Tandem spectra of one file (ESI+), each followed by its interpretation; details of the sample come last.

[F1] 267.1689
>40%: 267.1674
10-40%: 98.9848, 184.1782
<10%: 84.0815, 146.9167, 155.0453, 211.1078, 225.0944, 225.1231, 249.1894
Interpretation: Losses from the precursor: C3H6 to 225.1231, C4H8 to 211.1078. Low-mass fragments fit 84.0815 C5H10N+. It comes off at 19.8 min.

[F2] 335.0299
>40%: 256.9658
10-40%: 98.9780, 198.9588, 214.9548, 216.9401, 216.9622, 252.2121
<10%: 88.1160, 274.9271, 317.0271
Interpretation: Reads as inorganic or metal-containing ion. It comes off at 18.3 min.

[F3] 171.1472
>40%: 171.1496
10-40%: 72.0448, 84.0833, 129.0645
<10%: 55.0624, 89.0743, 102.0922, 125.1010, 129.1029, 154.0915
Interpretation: Ion C9H19N2O+, likely [M+H]+ of C9H18N2O; structure open. It comes off at 18.4 min.

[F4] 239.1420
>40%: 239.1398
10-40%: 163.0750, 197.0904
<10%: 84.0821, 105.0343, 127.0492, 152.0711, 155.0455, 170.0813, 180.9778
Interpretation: No annotation. It comes off at 18.4 min.

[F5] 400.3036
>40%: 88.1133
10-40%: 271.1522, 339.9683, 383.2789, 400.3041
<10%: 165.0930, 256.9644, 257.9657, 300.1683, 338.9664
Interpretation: Tentative composition C22H42NO5+. The call may need more than this one scan. It comes off at 18.7 min.

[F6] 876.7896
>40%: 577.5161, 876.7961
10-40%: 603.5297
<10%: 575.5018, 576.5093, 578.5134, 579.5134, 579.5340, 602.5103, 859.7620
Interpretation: Tentative composition C55H104NO6+. It comes off at 18.3 min.

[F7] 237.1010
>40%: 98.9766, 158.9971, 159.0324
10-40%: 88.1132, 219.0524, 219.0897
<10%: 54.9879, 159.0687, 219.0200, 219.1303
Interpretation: Reads as metal adduct ion. It comes off at 18.3 min.

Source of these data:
Species: Mus musculus
Study design: Lipidomics of plasma, kidney, sciatic nerve and retina from control (db/m) and diabetic (db/db) mice. The study compares diabetic with control animals within each tissue to look at microvascular complications.
Sample metadata: material: kidney; enos background: +/+; health: diabetic; genotype: db/db
Study: Metabolomics Workbench ST000672 - GNPS - Diabetic Microvascular Plasma/Tissue Comparison (part II)
